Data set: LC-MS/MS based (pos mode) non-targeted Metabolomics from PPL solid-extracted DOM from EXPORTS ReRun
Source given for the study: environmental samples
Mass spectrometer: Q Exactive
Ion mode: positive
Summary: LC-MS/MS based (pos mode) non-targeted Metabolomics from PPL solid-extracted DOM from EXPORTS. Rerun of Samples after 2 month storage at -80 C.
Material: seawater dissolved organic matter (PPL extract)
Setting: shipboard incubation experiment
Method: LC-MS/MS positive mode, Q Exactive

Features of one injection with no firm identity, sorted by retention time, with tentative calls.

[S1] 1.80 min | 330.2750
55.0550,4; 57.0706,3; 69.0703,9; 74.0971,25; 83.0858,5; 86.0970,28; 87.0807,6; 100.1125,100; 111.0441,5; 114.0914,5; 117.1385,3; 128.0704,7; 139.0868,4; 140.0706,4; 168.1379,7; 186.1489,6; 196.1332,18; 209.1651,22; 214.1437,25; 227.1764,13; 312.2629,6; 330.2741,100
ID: Ion C17H36N3O3+, likely [M+H]+ of C17H35N3O3; structure open.
Peak assignments: 69.0703: C5H9+ | 74.0971: C4H12N+ | 83.0858: C6H11+ | 86.0970: C5H12N+ | 87.0807: C5H11O+ | 100.1125: C6H14N+ | 111.0441: C6H7O2+ | 114.0914: C6H12NO+ | 128.0704: C6H10NO2+ | 168.1379: C10H18NO+ | 186.1489: C10H20NO2+ | 214.1437: C11H20NO3+ | 227.1764: C12H23N2O2+ | 330.2741: C17H36N3O3+ (precursor)

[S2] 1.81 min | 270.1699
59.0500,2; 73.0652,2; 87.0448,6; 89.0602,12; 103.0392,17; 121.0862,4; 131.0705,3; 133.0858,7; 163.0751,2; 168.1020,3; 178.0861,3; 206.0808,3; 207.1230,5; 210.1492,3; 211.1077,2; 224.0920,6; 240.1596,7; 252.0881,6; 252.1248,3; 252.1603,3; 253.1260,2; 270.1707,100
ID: Tentative composition C14H24NO4+.
Peak assignments: 59.0500: C3H7O+ | 73.0652: C4H9O+ | 87.0448: C4H7O2+ | 103.0392: C4H7O3+ | 121.0862: C5H13O3+ | 131.0705: C6H11O3+ | 168.1020: C9H14NO2+ | 210.1492: C12H20NO2+ loss of C2H4O2 | 240.1596: C13H22NO3+ loss of CH2O | 252.1603: C14H22NO3+ loss of H2O | 270.1707: C14H24NO4+ (precursor)

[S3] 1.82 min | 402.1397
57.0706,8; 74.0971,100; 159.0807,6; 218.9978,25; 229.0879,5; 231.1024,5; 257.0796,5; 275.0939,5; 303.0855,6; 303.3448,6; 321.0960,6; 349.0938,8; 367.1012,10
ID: Tentative composition C17H24NO10+. This ion alone may not settle the call.
Peak assignments: 57.0706: C4H9+ | 74.0971: C4H12N+ | 159.0807: C11H11O+ | 231.1024: C14H15O3+ | 349.0938: C17H17O8+ loss of 2 H2O + NH3

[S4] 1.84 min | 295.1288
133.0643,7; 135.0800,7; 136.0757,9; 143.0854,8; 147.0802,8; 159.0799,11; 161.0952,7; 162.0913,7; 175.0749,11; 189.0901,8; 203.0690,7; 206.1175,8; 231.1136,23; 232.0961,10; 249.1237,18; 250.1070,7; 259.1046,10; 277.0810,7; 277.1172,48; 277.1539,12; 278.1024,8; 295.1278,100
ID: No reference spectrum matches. Formula: undetermined. Mass differences fit NH3 to 278.1024, CH3NO to 250.1070, CH2O2 to 249.1237, CH2O2 + H2O to 231.1136. Fragments with one fitting formula: 162.0913 C10H12NO+, 136.0757 C8H10NO+.

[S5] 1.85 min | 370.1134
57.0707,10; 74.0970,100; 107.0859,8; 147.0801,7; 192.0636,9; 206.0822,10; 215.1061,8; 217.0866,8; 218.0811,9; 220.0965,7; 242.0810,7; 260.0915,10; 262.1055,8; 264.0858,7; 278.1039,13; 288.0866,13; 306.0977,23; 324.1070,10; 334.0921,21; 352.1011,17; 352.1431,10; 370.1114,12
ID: Ion C16H20NO9+, likely [M+H]+ of C16H19NO9; structure open.
Peak assignments: 57.0707: C4H9+ | 74.0970: C4H12N+ | 107.0859: C8H11+ | 147.0801: C10H11O+ | 206.0822: C11H12NO3+ | 217.0866: C13H13O3+ | 218.0811: C12H12NO3+ | 220.0965: C12H14NO3+ | 242.0810: C14H12NO3+ | 260.0915: C14H14NO4+ | 278.1039: C14H16NO5+ loss of C2H4O4 | 288.0866: C15H14NO5+ loss of CH6O4 | 306.0977: C15H16NO6+ loss of CH2O2 + H2O | 334.0921: C16H16NO7+ loss of 2 H2O | 370.1114: C16H20NO9+ (precursor)

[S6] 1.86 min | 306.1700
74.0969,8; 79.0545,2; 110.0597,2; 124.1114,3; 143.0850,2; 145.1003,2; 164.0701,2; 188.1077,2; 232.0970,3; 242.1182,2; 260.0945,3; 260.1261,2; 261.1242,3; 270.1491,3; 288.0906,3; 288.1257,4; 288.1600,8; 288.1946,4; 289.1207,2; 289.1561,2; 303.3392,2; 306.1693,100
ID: Tentative composition C17H24NO4+.
Peak assignments: 74.0969: C4H12N+ | 79.0545: C6H7+ | 110.0597: C6H8NO+ | 143.0850: C11H11+ | 164.0701: C9H10NO2+ | 188.1077: C12H14NO+ | 232.0970: C13H14NO3+ loss of C4H10O | 242.1182: C15H16NO2+ loss of C2H8O2 | 270.1491: C17H20NO2+ loss of 2 H2O | 288.1600: C17H22NO3+ loss of H2O | 306.1693: C17H24NO4+ (precursor)
Structure candidates for C17H23NO4 [M+H]+, most likely first: Lunacridine, COc1c(CC(O)C(C)C)c(=O)n(C)c2c(OC)cccc12: 0.11 | other: 0.89

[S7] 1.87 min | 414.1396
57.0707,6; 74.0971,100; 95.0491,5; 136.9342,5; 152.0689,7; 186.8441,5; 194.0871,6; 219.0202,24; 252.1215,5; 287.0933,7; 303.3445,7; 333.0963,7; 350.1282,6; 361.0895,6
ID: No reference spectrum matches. Formula: undetermined. Fragments with one fitting formula: 95.0491 C6H7O+, 74.0971 C4H12N+.

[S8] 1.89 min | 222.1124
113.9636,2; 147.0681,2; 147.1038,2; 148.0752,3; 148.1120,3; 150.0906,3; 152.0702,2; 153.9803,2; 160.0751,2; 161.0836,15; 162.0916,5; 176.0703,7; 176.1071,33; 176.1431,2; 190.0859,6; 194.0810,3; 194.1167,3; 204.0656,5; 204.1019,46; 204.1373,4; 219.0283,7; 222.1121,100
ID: Ion C12H16NO3+, likely [M+H]+ of C12H15NO3; structure open.
Peak assignments: 148.0752: C9H10NO+ loss of C3H6O2 | 148.1120: C10H14N+ loss of C2H2O3 | 152.0702: C8H10NO2+ loss of C4H6O | 161.0836: C10H11NO+• | 162.0916: C10H12NO+ loss of C2H4O2 | 176.0703: C10H10NO2+ loss of C2H6O | 176.1071: C11H14NO+ loss of CH2O2 | 190.0859: C11H12NO2+ loss of CH4O | 194.0810: C10H12NO3+ loss of C2H4 | 204.1019: C12H14NO2+ loss of H2O | 222.1121: C12H16NO3+ (precursor)

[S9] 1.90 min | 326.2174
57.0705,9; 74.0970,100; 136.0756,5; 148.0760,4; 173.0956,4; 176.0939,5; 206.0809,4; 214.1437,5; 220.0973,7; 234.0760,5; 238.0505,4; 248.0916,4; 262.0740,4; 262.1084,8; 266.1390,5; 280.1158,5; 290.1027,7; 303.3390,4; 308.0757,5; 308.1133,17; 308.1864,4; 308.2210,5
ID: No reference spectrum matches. Tentative formulas, best first: C14H32NO7+ (27% of fragment height). Fragments with one fitting formula: 74.0970 C4H12N+, 57.0705 C4H9+.

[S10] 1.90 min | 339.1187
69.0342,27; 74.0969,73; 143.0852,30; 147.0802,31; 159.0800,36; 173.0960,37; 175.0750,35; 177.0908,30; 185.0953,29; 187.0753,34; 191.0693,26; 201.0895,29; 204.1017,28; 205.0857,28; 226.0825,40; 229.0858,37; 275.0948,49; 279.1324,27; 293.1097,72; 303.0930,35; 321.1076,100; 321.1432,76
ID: Tentative composition C15H19N2O7+. This scan alone may not settle the call.

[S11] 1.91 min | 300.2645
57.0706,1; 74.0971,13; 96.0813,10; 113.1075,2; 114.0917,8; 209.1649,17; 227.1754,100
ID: Tentative composition C16H34N3O2+.
Peak assignments: 74.0971: C4H12N+ | 96.0813: C6H10N+ | 114.0917: C6H12NO+ | 227.1754: C12H23N2O2+ loss of C4H11N

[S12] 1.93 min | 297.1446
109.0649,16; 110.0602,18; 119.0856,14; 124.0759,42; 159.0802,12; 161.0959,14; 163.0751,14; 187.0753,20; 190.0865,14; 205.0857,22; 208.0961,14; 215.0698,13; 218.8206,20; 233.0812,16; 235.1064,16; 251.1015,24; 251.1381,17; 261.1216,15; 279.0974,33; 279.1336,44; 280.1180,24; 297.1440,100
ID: Tentative composition C14H21N2O5+.
Peak assignments: 109.0649: C7H9O+ | 110.0602: C6H8NO+ | 119.0856: C9H11+ | 124.0759: C7H10NO+ | 159.0802: C11H11O+ | 161.0959: C11H13O+ | 163.0751: C10H11O2+ | 187.0753: C12H11O2+ | 190.0865: C11H12NO2+ | 205.0857: C12H13O3+ loss of C2H8N2O2 | 233.0812: C13H13O4+ loss of CH8N2O | 280.1180: C14H18NO5+ loss of NH3 | 297.1440: C14H21N2O5+ (precursor)

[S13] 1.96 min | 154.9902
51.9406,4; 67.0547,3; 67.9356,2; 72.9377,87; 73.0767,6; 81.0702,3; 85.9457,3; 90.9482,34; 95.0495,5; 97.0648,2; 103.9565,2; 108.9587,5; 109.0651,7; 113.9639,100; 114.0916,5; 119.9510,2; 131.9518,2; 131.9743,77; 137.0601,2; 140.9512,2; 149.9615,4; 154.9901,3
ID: Likely inorganic or metal-containing ion.

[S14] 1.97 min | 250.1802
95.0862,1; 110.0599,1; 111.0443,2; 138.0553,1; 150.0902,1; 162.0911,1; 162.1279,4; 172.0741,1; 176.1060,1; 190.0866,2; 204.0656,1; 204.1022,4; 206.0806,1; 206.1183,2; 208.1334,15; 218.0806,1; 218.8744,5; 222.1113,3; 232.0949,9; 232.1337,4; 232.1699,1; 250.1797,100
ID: Ion C15H24NO2+, likely [M+H]+ of C15H23NO2; structure open.

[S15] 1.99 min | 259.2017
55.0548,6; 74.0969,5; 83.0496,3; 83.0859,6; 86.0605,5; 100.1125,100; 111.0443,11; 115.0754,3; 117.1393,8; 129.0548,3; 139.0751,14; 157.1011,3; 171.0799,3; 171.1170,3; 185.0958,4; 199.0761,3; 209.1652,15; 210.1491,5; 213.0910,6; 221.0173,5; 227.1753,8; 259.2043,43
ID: [M+H]+ of C13H26N2O3; best candidate, uncertain: 7-(6-aminohexylamino)-7-oxoheptanoic acid, NCCCCCCNC(=O)CCCCCC(=O)O. Class: Fatty Acyls.
Peak assignments: 55.0548: C4H7+ | 74.0969: C4H12N+ | 83.0859: C6H11+ | 86.0605: C4H8NO+ | 100.1125: C6H14N+ | 111.0443: C6H7O2+ | 117.1393: C6H17N2+ | 139.0751: C8H11O2+ | 209.1652: C12H21N2O+ loss of CH6O2 | 210.1491: C12H20NO2+ loss of CH7NO | 227.1753: C12H23N2O2+ loss of CH4O | 259.2043: C13H27N2O3+ (precursor)
Structure candidates for C13H26N2O3 [M+H]+, most likely first: 7-(6-aminohexylamino)-7-oxoheptanoic acid, NCCCCCCNC(=O)CCCCCC(=O)O: 0.62 | methyl 6-(6-aminohexylamino)-6-oxohexanoate, COC(=O)CCCCC(=O)NCCCCCCN: 0.08 | other: 0.30

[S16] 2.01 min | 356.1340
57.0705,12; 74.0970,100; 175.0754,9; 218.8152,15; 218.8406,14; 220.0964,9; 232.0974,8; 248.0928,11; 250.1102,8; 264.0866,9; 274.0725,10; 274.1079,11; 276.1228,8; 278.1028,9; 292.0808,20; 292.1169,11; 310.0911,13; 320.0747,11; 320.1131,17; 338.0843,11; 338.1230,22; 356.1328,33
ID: Tentative composition C16H22NO8+. This scan alone may not settle the call.
Peak assignments: 57.0705: C4H9+ | 74.0970: C4H12N+ | 175.0754: C11H11O2+ | 232.0974: C13H14NO3+ | 248.0928: C13H14NO4+ | 264.0866: C13H14NO5+ loss of C3H8O3 | 274.0725: C14H12NO5+ loss of C2H10O3 | 274.1079: C15H16NO4+ loss of CH6O4 | 278.1028: C14H16NO5+ loss of C2H6O3 | 320.1131: C16H18NO6+ loss of 2 H2O | 356.1328: C16H22NO8+ (precursor)

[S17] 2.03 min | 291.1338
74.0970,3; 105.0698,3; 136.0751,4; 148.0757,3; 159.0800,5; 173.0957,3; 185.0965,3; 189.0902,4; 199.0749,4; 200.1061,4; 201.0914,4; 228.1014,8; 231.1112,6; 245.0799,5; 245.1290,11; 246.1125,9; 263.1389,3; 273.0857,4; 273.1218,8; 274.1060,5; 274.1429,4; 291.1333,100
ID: Tentative composition C15H19N2O4+.
Peak assignments: 74.0970: C4H12N+ | 105.0698: C8H9+ | 148.0757: C9H10NO+ | 159.0800: C11H11O+ | 173.0957: C12H13O+ | 185.0965: C13H13O+ | 199.0749: C13H11O2+ loss of C2H8N2O2 | 201.0914: C13H13O2+ loss of C2H6N2O2 | 245.1290: C14H17N2O2+ loss of CH2O2 | 246.1125: C14H16NO3+ loss of CH3NO | 263.1389: C14H19N2O3+ loss of CO | 291.1333: C15H19N2O4+ (precursor)

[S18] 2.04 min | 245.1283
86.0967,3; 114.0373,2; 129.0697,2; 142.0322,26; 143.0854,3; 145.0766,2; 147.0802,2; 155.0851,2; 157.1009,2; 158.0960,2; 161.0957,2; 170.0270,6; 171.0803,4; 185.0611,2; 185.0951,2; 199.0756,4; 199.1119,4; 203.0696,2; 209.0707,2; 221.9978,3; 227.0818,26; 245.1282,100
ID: Tentative composition C14H17N2O2+. This scan alone may not settle the call.

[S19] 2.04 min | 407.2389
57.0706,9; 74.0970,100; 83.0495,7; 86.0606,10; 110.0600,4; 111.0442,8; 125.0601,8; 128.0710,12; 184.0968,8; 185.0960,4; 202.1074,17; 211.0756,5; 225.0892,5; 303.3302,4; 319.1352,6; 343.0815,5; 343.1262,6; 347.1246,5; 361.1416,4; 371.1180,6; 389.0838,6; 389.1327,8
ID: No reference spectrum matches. Tentative formulas, best first: C18H35N2O8+ (60% of fragment height). Fragments with one fitting formula: 128.0710 C6H10NO2+, 125.0601 C7H9O2+, 111.0442 C6H7O2+, 86.0606 C4H8NO+, 83.0495 C5H7O+, 74.0970 C4H12N+.

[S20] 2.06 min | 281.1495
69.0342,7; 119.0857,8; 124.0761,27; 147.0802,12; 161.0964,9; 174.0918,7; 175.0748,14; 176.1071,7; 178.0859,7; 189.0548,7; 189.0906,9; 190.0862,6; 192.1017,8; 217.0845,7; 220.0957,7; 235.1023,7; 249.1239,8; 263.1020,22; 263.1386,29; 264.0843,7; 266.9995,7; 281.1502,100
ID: Tentative composition C14H21N2O4+.
Peak assignments: 69.0342: C4H5O+ | 119.0857: C9H11+ | 124.0761: C7H10NO+ | 147.0802: C10H11O+ | 161.0964: C11H13O+ | 174.0918: C11H12NO+ | 176.1071: C11H14NO+ | 178.0859: C10H12NO2+ | 189.0548: C11H9O3+ loss of C3H12N2O | 189.0906: C12H13O2+ loss of C2H8N2O2 | 190.0862: C11H12NO2+ loss of C3H9NO2 | 192.1017: C11H14NO2+ loss of C3H7NO2 | 249.1239: C13H17N2O3+ loss of CH4O | 281.1502: C14H21N2O4+ (precursor)

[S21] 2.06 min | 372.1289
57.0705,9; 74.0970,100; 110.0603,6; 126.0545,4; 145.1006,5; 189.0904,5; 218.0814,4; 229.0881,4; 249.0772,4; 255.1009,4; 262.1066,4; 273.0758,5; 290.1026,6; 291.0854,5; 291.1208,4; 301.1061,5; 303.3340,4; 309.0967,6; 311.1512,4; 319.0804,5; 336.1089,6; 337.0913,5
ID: Tentative composition C16H22NO9+. This scan alone may not settle the call.
Peak assignments: 57.0705: C4H9+ | 273.0758: C15H13O5+ loss of CH9NO4 | 290.1026: C15H16NO5+ loss of CH6O4 | 309.0967: C15H17O7+ loss of CH5NO2 | 336.1089: C16H18NO7+ loss of 2 H2O

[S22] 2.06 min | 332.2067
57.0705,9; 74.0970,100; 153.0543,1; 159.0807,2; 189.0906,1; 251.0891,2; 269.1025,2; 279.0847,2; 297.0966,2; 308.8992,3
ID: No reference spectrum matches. Tentative formulas, best first: C16H30NO6+ (59% of fragment height). If C16H30NO6+: peaks explained: 74.0970 C4H12N+, 57.0705 C4H9+.
